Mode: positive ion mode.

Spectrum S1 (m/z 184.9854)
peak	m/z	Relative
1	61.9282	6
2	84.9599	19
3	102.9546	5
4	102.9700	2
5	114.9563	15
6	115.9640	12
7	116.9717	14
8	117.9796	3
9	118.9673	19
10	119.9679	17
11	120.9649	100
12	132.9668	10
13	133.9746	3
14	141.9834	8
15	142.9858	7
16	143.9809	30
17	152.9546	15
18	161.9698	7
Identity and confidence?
Likely inorganic or metal-containing ion. Elutes at 6.1 min.

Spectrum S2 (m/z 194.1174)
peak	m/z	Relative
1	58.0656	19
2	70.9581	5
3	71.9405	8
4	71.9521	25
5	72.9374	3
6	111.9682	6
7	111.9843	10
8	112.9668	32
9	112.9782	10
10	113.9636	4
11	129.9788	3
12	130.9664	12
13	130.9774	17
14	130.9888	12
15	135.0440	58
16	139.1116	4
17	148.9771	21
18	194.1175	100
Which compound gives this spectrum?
C11H16NO2+; most likely C11H16NO2 as [M]+. No structure assigned. Elutes at 6.1 min.

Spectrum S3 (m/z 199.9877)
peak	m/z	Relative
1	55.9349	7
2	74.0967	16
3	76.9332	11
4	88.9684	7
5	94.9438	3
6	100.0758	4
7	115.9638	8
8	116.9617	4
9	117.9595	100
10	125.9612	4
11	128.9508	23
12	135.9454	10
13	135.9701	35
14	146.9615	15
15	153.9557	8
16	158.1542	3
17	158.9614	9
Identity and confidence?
Likely inorganic or metal-containing ion. Elutes at 6.1 min.

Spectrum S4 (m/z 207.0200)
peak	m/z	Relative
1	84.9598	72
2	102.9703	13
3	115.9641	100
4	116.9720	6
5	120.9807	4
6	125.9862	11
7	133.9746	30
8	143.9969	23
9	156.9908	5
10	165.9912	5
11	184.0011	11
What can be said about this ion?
Likely inorganic or metal-containing ion. Elutes at 6.1 min.

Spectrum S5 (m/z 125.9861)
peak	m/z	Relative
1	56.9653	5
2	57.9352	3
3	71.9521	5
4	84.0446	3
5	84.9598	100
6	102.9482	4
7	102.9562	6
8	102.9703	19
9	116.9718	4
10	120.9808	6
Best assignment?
Likely inorganic or metal-containing ion. Elutes at 6.2 min.

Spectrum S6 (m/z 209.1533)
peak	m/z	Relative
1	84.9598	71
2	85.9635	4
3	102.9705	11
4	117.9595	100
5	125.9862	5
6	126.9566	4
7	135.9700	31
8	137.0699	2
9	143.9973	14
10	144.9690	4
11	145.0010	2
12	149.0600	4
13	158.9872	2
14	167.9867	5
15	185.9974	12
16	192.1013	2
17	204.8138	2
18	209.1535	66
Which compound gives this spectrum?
Composition C13H21O2+; not identified further. A better scan would help confirm this. Some main peaks are unassigned, so the spectrum may be mixed. Elutes at 6.2 min.

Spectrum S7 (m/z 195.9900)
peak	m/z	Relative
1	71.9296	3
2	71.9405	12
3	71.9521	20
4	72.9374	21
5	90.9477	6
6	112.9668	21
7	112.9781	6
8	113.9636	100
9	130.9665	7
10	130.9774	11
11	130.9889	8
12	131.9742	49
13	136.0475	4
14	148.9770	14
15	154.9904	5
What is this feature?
Likely inorganic or metal-containing ion. Elutes at 6.3 min.

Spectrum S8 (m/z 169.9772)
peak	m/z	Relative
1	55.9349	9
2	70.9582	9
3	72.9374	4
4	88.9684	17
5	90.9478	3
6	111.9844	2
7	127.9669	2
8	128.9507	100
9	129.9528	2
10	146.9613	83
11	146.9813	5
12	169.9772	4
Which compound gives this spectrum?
Likely inorganic or metal-containing ion. Elutes at 6.3 min.

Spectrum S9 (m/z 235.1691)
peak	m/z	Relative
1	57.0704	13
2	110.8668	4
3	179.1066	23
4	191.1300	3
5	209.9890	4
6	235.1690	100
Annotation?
C15H23O2+; most likely C15H22O2 as [M+H]+. No structure assigned. Elutes at 6.3 min.
Assigned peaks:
- 57.0704: C4H9+
- 179.1066: C11H15O2+
- 235.1690: C15H23O2+ precursor
Ranked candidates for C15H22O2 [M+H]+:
- 3,5-Ditert-butyl-4-hydroxybenzaldehyde, CC(C)(C)c1cc(C=O)cc(C(C)(C)C)c1O, p=37%
- 3,5-Di-tert-butylsalicylaldehyde, CC(C)(C)c1cc(C=O)c(O)c(C(C)(C)C)c1, p=9%
- butan-2-yl 4-tert-butylbenzoate, CCC(C)OC(=O)c1ccc(C(C)(C)C)cc1, p=3%
- not listed, p=51%

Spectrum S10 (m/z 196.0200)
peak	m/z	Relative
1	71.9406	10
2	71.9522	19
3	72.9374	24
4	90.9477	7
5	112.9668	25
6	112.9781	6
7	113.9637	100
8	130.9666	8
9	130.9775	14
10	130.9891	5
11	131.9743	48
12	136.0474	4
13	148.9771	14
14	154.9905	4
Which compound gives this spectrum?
Likely inorganic or metal-containing ion. Elutes at 6.3 min.

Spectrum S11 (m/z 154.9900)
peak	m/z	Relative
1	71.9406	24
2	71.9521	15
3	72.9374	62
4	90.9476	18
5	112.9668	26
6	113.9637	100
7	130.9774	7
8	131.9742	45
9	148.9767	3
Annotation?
Likely inorganic or metal-containing ion. Elutes at 6.3 min.

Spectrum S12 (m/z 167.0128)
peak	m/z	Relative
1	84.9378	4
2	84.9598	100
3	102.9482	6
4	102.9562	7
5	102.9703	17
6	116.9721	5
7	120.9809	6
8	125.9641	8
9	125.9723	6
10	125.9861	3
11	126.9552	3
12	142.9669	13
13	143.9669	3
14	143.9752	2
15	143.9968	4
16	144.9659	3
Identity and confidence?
Likely inorganic or metal-containing ion. Elutes at 6.4 min.

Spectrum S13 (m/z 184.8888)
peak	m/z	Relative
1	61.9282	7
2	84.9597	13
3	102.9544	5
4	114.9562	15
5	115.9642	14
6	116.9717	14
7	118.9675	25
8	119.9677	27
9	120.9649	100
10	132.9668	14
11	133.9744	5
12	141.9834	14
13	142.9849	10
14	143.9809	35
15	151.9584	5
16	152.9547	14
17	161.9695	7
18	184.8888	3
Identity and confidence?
Likely inorganic or metal-containing ion. Elutes at 6.4 min.

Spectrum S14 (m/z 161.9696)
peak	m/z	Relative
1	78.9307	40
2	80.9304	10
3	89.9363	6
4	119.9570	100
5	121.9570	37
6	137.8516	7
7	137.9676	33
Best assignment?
Likely inorganic or metal-containing ion. Elutes at 6.4 min.

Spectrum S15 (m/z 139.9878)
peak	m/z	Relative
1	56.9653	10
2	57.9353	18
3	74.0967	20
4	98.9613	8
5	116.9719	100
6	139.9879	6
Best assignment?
Likely inorganic or metal-containing ion. A better scan would help confirm this. Elutes at 6.5 min.

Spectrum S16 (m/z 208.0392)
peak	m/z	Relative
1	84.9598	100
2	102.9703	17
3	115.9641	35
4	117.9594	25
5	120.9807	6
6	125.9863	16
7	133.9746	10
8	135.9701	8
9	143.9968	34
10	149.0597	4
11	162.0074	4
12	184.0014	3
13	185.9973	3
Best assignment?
Probably not a sample metabolite as such: calcium adduct ion, CaC7H10N3O2+. Elutes at 6.5 min.

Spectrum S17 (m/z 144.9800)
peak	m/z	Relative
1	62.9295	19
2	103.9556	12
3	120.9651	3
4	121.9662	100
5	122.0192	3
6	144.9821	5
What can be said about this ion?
Likely inorganic or metal-containing ion. Elutes at 6.5 min.

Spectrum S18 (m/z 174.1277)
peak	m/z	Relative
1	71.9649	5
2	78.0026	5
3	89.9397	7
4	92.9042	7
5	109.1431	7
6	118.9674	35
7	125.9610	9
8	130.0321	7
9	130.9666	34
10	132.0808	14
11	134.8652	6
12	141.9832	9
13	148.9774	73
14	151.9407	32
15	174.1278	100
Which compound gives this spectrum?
Likely inorganic or metal-containing ion. Elutes at 6.5 min.

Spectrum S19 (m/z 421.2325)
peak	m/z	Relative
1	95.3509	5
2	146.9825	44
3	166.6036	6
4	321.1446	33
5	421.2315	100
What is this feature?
[M+Na]+ of C18H39O7P; probably Tri(butoxyethyl)phosphate, CCCCOCCOP(=O)(OCCOCCCC)OCCOCCCC or a near isomer. Class: Organic phosphoric acids and derivatives. Elutes at 6.5 min.
Assigned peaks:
- 146.9825: C2H5NaO4P+
- 321.1446: C12H27NaO6P+
- 421.2315: C18H39NaO7P+ precursor
Ranked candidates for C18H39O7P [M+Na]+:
- Tri(butoxyethyl)phosphate, CCCCOCCOP(=O)(OCCOCCCC)OCCOCCCC, p=25%
- not listed, p=75%

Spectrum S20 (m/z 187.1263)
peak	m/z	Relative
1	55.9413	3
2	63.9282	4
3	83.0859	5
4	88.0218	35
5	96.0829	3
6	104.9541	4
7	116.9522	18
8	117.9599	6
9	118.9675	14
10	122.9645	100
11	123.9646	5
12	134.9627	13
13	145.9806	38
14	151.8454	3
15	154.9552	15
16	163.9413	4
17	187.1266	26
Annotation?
Best ion formula, uncertain: C9H19N2S+. A better scan would help confirm this. Some main peaks are unassigned, so the spectrum may be mixed. Elutes at 6.6 min.

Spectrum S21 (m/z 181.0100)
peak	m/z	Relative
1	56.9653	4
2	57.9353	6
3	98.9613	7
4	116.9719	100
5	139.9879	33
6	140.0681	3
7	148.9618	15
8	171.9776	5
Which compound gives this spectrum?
Likely inorganic or metal-containing ion. Elutes at 6.6 min.

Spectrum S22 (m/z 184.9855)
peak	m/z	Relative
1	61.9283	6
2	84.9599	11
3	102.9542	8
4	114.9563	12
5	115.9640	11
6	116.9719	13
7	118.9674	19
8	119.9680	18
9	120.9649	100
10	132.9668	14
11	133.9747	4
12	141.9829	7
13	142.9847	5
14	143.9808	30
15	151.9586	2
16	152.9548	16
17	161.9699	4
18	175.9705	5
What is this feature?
Likely inorganic or metal-containing ion. Elutes at 6.6 min.

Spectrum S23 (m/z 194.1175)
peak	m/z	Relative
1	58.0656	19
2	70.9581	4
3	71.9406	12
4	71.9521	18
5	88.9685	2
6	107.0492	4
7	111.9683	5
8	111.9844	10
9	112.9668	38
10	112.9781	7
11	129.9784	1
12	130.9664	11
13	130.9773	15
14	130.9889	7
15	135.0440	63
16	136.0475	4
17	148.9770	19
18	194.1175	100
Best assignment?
C11H16NO2+; most likely C11H16NO2 as [M]+. No structure assigned. Elutes at 6.6 min.

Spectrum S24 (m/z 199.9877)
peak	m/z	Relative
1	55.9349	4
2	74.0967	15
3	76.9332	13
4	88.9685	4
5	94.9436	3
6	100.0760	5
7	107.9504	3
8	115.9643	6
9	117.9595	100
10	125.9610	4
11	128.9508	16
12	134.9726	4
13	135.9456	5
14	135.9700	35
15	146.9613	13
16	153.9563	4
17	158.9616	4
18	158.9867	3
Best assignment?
Likely inorganic or metal-containing ion. Elutes at 6.6 min.

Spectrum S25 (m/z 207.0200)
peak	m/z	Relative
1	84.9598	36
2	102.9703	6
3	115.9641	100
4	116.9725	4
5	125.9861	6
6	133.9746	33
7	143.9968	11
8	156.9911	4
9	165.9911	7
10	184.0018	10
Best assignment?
Likely inorganic or metal-containing ion. Elutes at 6.7 min.

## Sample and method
Instrument: Q Exactive
This injection: run type: blank
Dataset: ONR Primary - Rat - fecal
Tags: ONR, Stool, metabolomics, sleep, GNPS
MassIVE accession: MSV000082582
